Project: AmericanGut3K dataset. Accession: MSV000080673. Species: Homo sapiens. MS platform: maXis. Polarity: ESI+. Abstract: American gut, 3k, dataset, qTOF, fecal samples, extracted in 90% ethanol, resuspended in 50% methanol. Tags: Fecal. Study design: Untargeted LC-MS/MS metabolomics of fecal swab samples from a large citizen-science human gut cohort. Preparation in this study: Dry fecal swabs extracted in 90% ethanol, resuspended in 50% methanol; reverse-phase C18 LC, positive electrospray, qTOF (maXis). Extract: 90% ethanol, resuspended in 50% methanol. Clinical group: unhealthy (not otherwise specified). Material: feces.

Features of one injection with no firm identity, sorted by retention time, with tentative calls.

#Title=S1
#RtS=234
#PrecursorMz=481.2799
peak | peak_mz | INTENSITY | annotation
1 | 99.0441 | 7 | C5H7O2+
2 | 133.1001 | 6 | 
3 | 159.1171 | 6 | C12H15+
4 | 171.1169 | 4 | C13H15+
5 | 283.1713 | 5 | 
6 | 325.1775 | 4 | 
7 | 367.1826 | 5 | 
8 | 399.2553 | 4 | 
9 | 409.2419 | 4 | 
10 | 421.2598 | 6 | C24H37O6+
11 | 427.2480 | 15 | C26H35O5+
12 | 435.2746 | 5 | C25H39O6+
13 | 445.2581 | 9 | C26H37O6+
14 | 446.2588 | 4 | 
15 | 463.2699 | 45 | C26H39O7+
16 | 464.2733 | 17 | 
17 | 465.2766 | 5 | 
18 | 481.2815 | 100 | C26H41O8+ precursor
$$$$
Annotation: C26H41O8+; most likely C26H40O8 as [M+H]+. No structure assigned. (p = 0.75)

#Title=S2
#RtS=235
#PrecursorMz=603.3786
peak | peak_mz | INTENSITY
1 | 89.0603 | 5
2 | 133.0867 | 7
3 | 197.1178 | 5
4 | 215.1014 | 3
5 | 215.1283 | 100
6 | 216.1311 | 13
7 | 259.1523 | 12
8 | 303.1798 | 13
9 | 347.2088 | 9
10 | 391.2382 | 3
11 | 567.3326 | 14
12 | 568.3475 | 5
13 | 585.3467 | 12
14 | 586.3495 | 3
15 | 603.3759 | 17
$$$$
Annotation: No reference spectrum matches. Formula: undetermined. Low-mass fragments fit 89.0603 C4H9O2+.

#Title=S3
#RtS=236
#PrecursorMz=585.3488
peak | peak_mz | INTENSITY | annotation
1 | 80.0554 | 11 | 
2 | 89.0580 | 57 | 
3 | 102.0663 | 11 | 
4 | 124.0802 | 12 | 
5 | 133.0867 | 71 | 
6 | 155.0985 | 12 | 
7 | 175.0963 | 12 | C8H15O4+
8 | 177.1113 | 32 | C8H17O4+
9 | 199.1310 | 10 | 
10 | 215.1281 | 100 | C11H19O4+
11 | 216.1315 | 16 | 
12 | 221.1383 | 10 | C10H21O5+
13 | 232.1305 | 17 | 
14 | 259.1507 | 10 | 
15 | 303.1809 | 13 | C15H27O6+
16 | 567.3406 | 30 | 
17 | 583.3447 | 12 | 
18 | 585.3455 | 11 | C27H53O13+ precursor
$$$$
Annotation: C27H53O13+; most likely C27H52O13 as [M+H]+. No structure assigned. A better scan would help confirm this. (p = 0.70).
Ranked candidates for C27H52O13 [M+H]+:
  C#CCOCCOCCOCCOCCOCCOCCOCCOCCOCCOCCOCCOCCO, p=0.24
  none of these, p=0.76

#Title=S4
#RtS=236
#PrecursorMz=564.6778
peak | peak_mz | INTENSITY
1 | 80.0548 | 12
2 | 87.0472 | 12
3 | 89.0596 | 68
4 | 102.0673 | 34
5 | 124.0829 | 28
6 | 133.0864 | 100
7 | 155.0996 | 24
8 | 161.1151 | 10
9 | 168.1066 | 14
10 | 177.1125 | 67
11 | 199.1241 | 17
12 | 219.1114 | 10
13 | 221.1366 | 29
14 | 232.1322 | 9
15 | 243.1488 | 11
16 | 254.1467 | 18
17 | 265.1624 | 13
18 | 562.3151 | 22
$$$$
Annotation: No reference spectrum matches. Formula: undetermined. Low-mass fragments fit 89.0596 C4H9O2+.

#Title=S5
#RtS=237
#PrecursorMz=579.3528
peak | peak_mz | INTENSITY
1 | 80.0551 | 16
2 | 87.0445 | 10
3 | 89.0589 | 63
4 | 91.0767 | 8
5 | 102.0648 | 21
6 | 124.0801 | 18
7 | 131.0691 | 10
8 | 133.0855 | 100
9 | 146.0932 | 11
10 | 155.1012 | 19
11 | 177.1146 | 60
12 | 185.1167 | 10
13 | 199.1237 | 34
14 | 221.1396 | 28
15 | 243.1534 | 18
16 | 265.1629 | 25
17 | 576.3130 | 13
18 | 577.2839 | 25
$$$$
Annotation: Best ion formula, uncertain: C32H51O9+. A better scan would help confirm this.

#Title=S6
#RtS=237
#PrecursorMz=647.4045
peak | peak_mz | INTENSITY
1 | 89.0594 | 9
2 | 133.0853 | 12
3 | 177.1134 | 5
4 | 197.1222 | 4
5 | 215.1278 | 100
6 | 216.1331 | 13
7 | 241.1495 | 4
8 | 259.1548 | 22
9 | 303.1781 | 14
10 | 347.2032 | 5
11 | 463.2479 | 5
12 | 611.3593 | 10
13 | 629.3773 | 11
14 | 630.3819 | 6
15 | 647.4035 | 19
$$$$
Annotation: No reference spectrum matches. Tentative formulas, best first: C31H61N4O6P2+, score 0.10; C31H59N4O8S+, score 0.09. Low-mass fragments fit 89.0594 C4H9O2+.

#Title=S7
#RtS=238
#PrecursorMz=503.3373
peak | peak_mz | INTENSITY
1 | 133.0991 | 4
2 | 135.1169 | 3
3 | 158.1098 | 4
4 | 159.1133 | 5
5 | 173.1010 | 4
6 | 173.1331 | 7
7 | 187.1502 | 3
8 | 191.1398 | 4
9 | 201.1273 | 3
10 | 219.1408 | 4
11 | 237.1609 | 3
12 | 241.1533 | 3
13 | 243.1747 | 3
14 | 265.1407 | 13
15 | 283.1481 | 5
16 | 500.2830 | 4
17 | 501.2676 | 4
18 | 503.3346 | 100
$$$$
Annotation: Best ion formula, uncertain: C30H47O6+. A better scan would help confirm this.

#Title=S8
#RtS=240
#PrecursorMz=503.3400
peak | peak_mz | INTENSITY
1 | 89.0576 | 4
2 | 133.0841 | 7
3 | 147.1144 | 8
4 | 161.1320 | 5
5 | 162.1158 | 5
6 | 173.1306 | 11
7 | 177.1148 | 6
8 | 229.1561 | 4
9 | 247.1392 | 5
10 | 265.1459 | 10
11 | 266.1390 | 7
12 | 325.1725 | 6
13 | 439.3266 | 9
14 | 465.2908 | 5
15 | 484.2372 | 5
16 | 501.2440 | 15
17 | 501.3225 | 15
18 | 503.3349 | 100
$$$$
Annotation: Best ion formula, uncertain: C30H47O6+. A better scan would help confirm this.

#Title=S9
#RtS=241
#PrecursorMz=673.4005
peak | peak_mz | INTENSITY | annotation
1 | 89.0599 | 7 | C4H9O2+
2 | 133.0849 | 29 | 
3 | 215.1266 | 100 | C11H19O4+
4 | 216.1350 | 10 | 
5 | 223.1446 | 6 | 
6 | 241.1968 | 7 | 
7 | 259.1499 | 16 | 
8 | 260.1530 | 6 | 
9 | 303.1822 | 10 | 
10 | 347.2034 | 6 | 
11 | 582.3171 | 7 | 
12 | 591.3558 | 6 | C26H55O14+
13 | 655.2803 | 8 | 
14 | 655.3948 | 24 | 
15 | 656.3917 | 15 | 
16 | 670.2575 | 7 | 
17 | 671.2826 | 8 | 
18 | 673.3925 | 7 | C31H61O15+ precursor
$$$$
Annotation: Best ion formula, uncertain: C31H61O15+. A better scan would help confirm this. (p = 0.81).
Ranked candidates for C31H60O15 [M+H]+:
  C#CCOCCOCCOCCOCCOCCOCCOCCOCCOCCOCCOCCOCCOCCOCCO, p=0.10
  none of these, p=0.90

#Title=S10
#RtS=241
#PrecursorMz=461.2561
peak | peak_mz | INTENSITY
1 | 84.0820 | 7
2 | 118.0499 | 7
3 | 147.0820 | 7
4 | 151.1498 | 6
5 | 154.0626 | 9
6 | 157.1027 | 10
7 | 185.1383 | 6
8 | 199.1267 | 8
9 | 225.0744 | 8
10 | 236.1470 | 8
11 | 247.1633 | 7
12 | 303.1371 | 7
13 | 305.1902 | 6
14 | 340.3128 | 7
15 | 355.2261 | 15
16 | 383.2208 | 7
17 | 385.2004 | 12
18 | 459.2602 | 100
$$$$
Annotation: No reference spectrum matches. Formula: undetermined. Low-mass fragments fit 118.0499 C4H8NO3+.

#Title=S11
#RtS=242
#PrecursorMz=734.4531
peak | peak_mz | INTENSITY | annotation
1 | 89.0600 | 10 | C4H9O2+
2 | 125.0952 | 6 | C8H13O+
3 | 133.0836 | 13 | 
4 | 215.1284 | 92 | C11H19O4+
5 | 216.1317 | 8 | 
6 | 241.1429 | 7 | C13H21O4+
7 | 259.1544 | 23 | C13H23O5+
8 | 303.1783 | 13 | C15H27O6+
9 | 347.2045 | 10 | C17H31O7+
10 | 391.2335 | 3 | 
11 | 479.2756 | 4 | 
12 | 523.3123 | 3 | 
13 | 617.3862 | 5 | C32H57O11+
14 | 699.4271 | 13 | 
15 | 700.4237 | 8 | 
16 | 717.4305 | 13 | 
17 | 718.4216 | 3 | 
18 | 734.4534 | 100 | C33H68NO16+ precursor
$$$$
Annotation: C33H68NO16+; most likely C33H64O16 as [M+NH4]+. No structure assigned. (p = 0.82)

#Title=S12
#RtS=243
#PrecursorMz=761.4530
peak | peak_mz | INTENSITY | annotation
1 | 125.0961 | 11 | C8H13O+
2 | 175.0986 | 13 | 
3 | 177.1095 | 16 | 
4 | 197.1185 | 14 | 
5 | 199.0945 | 8 | 
6 | 215.1277 | 100 | C11H19O4+
7 | 216.1225 | 9 | 
8 | 259.1530 | 12 | C13H23O5+
9 | 301.1584 | 8 | C22H21O+
10 | 303.1756 | 24 | C22H23O+
11 | 329.1973 | 9 | C17H29O6+
12 | 347.1972 | 9 | 
13 | 440.2201 | 9 | 
14 | 679.4241 | 8 | C34H63O13+
15 | 699.4052 | 11 | 
16 | 743.4331 | 17 | 
17 | 744.4543 | 16 | 
18 | 761.4619 | 29 | 
$$$$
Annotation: C35H69O17+; most likely C35H68O17 as [M+H]+. No structure assigned. A better scan would help confirm this. (p = 0.87).
Ranked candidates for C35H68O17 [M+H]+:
  O=C(O)CCCCCCCC(=O)OCCOCCOCCOCCOCCOCCOCCOCCOCCOCCOCCOCCOCCO (in silico), p=0.15
  none of these, p=0.85

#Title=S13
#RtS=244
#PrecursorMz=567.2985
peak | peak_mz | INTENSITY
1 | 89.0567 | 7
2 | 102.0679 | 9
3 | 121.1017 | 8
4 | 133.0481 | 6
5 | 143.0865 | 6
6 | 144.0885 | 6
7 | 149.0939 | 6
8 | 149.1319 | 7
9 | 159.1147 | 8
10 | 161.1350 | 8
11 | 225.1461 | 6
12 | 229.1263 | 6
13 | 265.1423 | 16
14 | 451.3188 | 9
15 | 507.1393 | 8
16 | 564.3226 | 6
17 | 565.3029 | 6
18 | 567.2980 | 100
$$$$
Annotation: Best ion formula, uncertain: C30H47O8S+.

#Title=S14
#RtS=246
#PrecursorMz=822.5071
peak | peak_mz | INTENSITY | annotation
1 | 133.0852 | 15 | 
2 | 171.1140 | 4 | 
3 | 177.1160 | 5 | 
4 | 215.1287 | 69 | C11H19O4+
5 | 241.1446 | 4 | 
6 | 259.1516 | 4 | 
7 | 303.1815 | 11 | 
8 | 329.1932 | 4 | C17H29O6+
9 | 347.2044 | 7 | C17H31O7+
10 | 362.1566 | 4 | 
11 | 535.1757 | 4 | 
12 | 646.6599 | 5 | 
13 | 698.3313 | 4 | 
14 | 702.7065 | 4 | 
15 | 705.4384 | 4 | C36H65O13+
16 | 817.0015 | 4 | 
17 | 819.3524 | 4 | 
18 | 822.5045 | 100 | C37H76NO18+ precursor
$$$$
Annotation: C37H76NO18+; most likely C37H72O18 as [M+NH4]+. No structure assigned. A better scan would help confirm this. (p = 0.81).
Ranked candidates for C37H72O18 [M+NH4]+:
  O=C(O)CCCCCCCC(=O)OCCOCCOCCOCCOCCOCCOCCOCCOCCOCCOCCOCCOCCOCCO (in silico), p=0.16
  none of these, p=0.84

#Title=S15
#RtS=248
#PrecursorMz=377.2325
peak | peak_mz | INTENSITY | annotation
1 | 137.0954 | 37 | C9H13O+
2 | 147.1173 | 8 | C11H15+
3 | 159.0770 | 11 | 
4 | 204.9588 | 7 | 
5 | 207.1218 | 8 | C9H19O5+
6 | 214.1283 | 6 | 
7 | 249.1600 | 7 | 
8 | 267.1745 | 36 | C19H23O+
9 | 268.1783 | 8 | 
10 | 295.2199 | 12 | 
11 | 323.2024 | 33 | 
12 | 341.2082 | 100 | C22H29O3+
13 | 342.2126 | 24 | 
14 | 343.2360 | 6 | 
15 | 359.2152 | 11 | 
16 | 360.2277 | 7 | 
17 | 375.2221 | 10 | 
18 | 377.2323 | 25 | C22H33O5+ precursor
$$$$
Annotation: C22H33O5+; most likely C22H32O5 as [M+H]+. No structure assigned. (p = 0.76)

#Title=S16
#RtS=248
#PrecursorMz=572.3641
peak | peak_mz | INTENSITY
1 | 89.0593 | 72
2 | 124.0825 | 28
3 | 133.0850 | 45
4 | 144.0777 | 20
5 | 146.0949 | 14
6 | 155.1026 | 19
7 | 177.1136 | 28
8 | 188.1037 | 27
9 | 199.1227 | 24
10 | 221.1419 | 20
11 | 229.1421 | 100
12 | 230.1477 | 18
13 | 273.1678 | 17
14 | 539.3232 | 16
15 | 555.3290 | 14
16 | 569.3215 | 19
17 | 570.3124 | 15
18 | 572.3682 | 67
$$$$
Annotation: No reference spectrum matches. Formula: undetermined. Low-mass fragments fit 89.0593 C4H9O2+.

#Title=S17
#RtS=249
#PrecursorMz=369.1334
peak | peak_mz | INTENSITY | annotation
1 | 115.0525 | 3 | 
2 | 121.0997 | 3 | 
3 | 137.0565 | 4 | 
4 | 143.1106 | 4 | 
5 | 145.0275 | 19 | C9H5O2+
6 | 149.0588 | 8 | C9H9O2+
7 | 161.0432 | 4 | 
8 | 177.0543 | 100 | C10H9O3+
9 | 179.1301 | 3 | 
10 | 229.1373 | 3 | 
11 | 245.0771 | 5 | 
12 | 286.1354 | 5 | 
13 | 288.1897 | 3 | 
14 | 309.2831 | 4 | 
15 | 327.1894 | 3 | 
16 | 367.1407 | 4 | 
17 | 367.2162 | 3 | 
$$$$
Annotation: C21H21O6+; most likely C21H20O6 as [M+H]+. No structure assigned. (p = 0.84)

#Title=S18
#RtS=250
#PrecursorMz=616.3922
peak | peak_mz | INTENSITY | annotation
1 | 133.0858 | 19 | 
2 | 180.1008 | 15 | C10H14NO2+
3 | 186.9672 | 11 | 
4 | 229.1440 | 100 | C12H21O4+
5 | 244.9219 | 11 | 
6 | 245.9418 | 11 | 
7 | 273.1721 | 18 | C17H23NO2+•
8 | 289.9498 | 10 | 
9 | 290.9290 | 12 | 
10 | 317.1962 | 21 | C16H29O6+
11 | 351.9659 | 11 | 
12 | 393.9723 | 14 | 
13 | 413.9850 | 11 | 
14 | 475.9890 | 24 | 
15 | 540.0036 | 20 | 
16 | 581.3678 | 13 | 
17 | 599.3561 | 11 | 
18 | 616.3917 | 52 | C28H58NO13+ precursor
$$$$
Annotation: C28H58NO13+; most likely C28H54O13 as [M+NH4]+. No structure assigned. A better scan would help confirm this. (p = 0.74)

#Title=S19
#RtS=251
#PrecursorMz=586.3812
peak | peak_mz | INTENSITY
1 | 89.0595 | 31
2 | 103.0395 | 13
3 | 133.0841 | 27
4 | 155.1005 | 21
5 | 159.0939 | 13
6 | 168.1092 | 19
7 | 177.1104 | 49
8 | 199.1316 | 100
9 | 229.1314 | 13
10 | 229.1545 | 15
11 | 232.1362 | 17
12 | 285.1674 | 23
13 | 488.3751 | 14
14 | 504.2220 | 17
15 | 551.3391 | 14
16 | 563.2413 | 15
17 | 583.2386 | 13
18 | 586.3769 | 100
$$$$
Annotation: Best ion formula, uncertain: C27H56NO12+. A better scan would help confirm this.

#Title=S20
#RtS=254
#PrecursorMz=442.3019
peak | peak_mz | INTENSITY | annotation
1 | 89.0611 | 5 | 
2 | 131.0364 | 4 | 
3 | 133.0877 | 9 | 
4 | 143.1068 | 100 | C8H15O2+
5 | 144.1110 | 14 | 
6 | 161.0651 | 3 | 
7 | 173.0793 | 3 | 
8 | 187.1359 | 4 | 
9 | 196.0839 | 3 | 
10 | 241.1389 | 4 | 
11 | 285.1015 | 3 | 
12 | 323.2527 | 3 | 
13 | 405.2260 | 3 | 
14 | 425.1740 | 5 | 
15 | 425.2766 | 23 | 
16 | 426.2737 | 5 | 
17 | 442.2992 | 34 | C20H44NO9+ precursor
$$$$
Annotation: Best ion formula, uncertain: C20H44NO9+. Another ion of the same compound would help confirm this. (p = 0.67)

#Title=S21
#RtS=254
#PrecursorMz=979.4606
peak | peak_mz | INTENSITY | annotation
1 | 97.0303 | 18 | 
2 | 127.0362 | 18 | 
3 | 133.0494 | 31 | C5H9O4+
4 | 145.0545 | 15 | 
5 | 183.0994 | 14 | 
6 | 207.1782 | 13 | 
7 | 247.0838 | 12 | 
8 | 259.0766 | 16 | C15H15O2S+
9 | 425.3341 | 11 | 
10 | 437.3421 | 42 | 
11 | 455.3483 | 77 | C30H47O3+
12 | 456.3545 | 19 | 
13 | 473.3653 | 100 | C27H53O4S+
14 | 474.3663 | 33 | 
15 | 767.4562 | 16 | 
16 | 768.4572 | 15 | 
17 | 899.4952 | 30 | C46H75O17+
18 | 900.4991 | 18 | 
$$$$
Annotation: C46H75O20S+; most likely C46H74O20S as [M+H]+. No structure assigned. (p = 0.76).
Ranked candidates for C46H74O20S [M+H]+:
  Bacopaside I, CC(C)=CC1COC23CC4(CO2)C(CCC2C5(C)CCC(OC6OCC(O)C(OC7OC(COS(=O)(=O)O)C(O)C(O)C7O)C6OC6OC(CO)C(O)C6O)C(C)(C)C5CCC24C)C3C1(C)O, p=0.19
  none of these, p=0.81

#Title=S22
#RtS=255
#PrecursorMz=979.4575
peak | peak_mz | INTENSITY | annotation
1 | 85.0290 | 13 | C4H5O2+
2 | 109.0976 | 11 | 
3 | 115.0375 | 17 | 
4 | 125.0973 | 10 | 
5 | 133.1019 | 10 | 
6 | 273.1520 | 10 | C14H25O3S+
7 | 387.2995 | 12 | 
8 | 437.3550 | 9 | 
9 | 438.3508 | 10 | 
10 | 455.3026 | 10 | C22H47O7S+
11 | 455.3516 | 70 | 
12 | 456.3526 | 38 | 
13 | 473.3658 | 100 | C27H53O4S+
14 | 474.3724 | 31 | 
15 | 475.3643 | 11 | C26H51O7+
16 | 488.9864 | 10 | 
17 | 767.4560 | 10 | 
18 | 899.4957 | 22 | C46H75O17+
$$$$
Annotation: Likely Bacopaside I, CC(C)=CC1COC23CC4(CO2)C(CCC2C5(C)CCC(OC6OCC(O)C(OC7OC(COS(=O)(=O)O)C(O)C(O)C7O)C6OC6OC(CO)C(O)C6O)C(C)(C)C5CCC24C)C3C1(C)O or a close isomer (C46H74O20S, [M+H]+). (p = 0.75).
Ranked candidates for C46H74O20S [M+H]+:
  Bacopaside I, CC(C)=CC1COC23CC4(CO2)C(CCC2C5(C)CCC(OC6OCC(O)C(OC7OC(COS(=O)(=O)O)C(O)C(O)C7O)C6OC6OC(CO)C(O)C6O)C(C)(C)C5CCC24C)C3C1(C)O, p=0.43
  CC(C)=CC1COC23CC4(CO2)C(CCC2C5(C)CCC(OC6OCC(O)C(OC7OC(COS(=O)(=O)O)C(O)C(O)C7OC7OCC(O)C(O)C7O)C6O)C(C)(C)C5CCC24C)C3C1(C)O, p=0.06
  none of these, p=0.51

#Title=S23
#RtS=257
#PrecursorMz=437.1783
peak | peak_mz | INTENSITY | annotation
1 | 91.0576 | 3 | 
2 | 121.0830 | 2 | 
3 | 175.1101 | 10 | C10H16NaO+
4 | 176.1204 | 3 | 
5 | 227.1176 | 2 | 
6 | 235.1321 | 14 | C14H19O3+
7 | 236.1353 | 3 | 
8 | 238.1495 | 2 | 
9 | 294.2146 | 2 | 
10 | 317.1403 | 4 | 
11 | 347.0031 | 3 | 
12 | 351.2430 | 2 | 
13 | 377.1552 | 26 | C18H26NaO7+
14 | 378.1653 | 5 | 
15 | 398.1844 | 3 | 
16 | 399.2889 | 6 | 
17 | 421.2740 | 3 | 
18 | 437.1796 | 100 | C20H30NaO9+ precursor
$$$$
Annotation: Best ion formula, uncertain: C20H30NaO9+. (p = 0.82)

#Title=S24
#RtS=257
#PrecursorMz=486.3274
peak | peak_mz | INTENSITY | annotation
1 | 89.0598 | 3 | 
2 | 117.0924 | 3 | 
3 | 133.0893 | 7 | 
4 | 135.1208 | 3 | 
5 | 143.1068 | 100 | C8H15O2+
6 | 144.1114 | 9 | 
7 | 177.1166 | 6 | 
8 | 180.1006 | 4 | 
9 | 187.1255 | 3 | 
10 | 263.1399 | 4 | 
11 | 346.2142 | 4 | 
12 | 469.3045 | 20 | 
13 | 470.3013 | 11 | 
14 | 486.3279 | 20 | C22H48NO10+ precursor
$$$$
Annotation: Best ion formula, uncertain: C22H48NO10+. Another ion of the same compound would help confirm this. (p = 0.87)

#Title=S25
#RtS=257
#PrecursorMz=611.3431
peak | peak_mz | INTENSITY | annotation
1 | 108.0776 | 7 | 
2 | 142.9383 | 7 | 
3 | 150.0902 | 29 | C9H12NO+
4 | 151.0952 | 9 | 
5 | 168.0998 | 52 | C7H12N4O+•
6 | 169.1012 | 7 | 
7 | 176.0759 | 7 | 
8 | 177.1084 | 6 | 
9 | 180.1031 | 7 | 
10 | 233.1695 | 8 | 
11 | 272.0787 | 6 | 
12 | 275.1756 | 28 | C16H23N2O2+
13 | 293.1871 | 100 | C16H25N2O3+
14 | 294.1845 | 20 | C20H24NO+
15 | 313.1062 | 6 | 
16 | 525.2838 | 6 | 
17 | 608.3098 | 6 | 
18 | 611.3424 | 64 | C33H47N4O7+ precursor
$$$$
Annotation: C33H47N4O7+; most likely C33H46N4O7 as [M+H]+. No structure assigned. A better scan would help confirm this. (p = 0.77)
